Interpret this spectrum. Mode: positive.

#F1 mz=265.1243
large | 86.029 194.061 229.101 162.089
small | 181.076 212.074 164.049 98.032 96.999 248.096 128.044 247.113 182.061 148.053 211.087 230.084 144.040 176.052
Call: Neutral losses: NH3 to 248.096, H2O to 247.113. Eluted at 16 s.

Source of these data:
Organism listed for the study: Several mushrooms species
Mass spectrometer: impact HD
Setting: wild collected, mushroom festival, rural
Material: mushroom fruiting body tissue
Extract: methanol
Project: Mount Pisgah Mushrooms 2019 Samples
Repository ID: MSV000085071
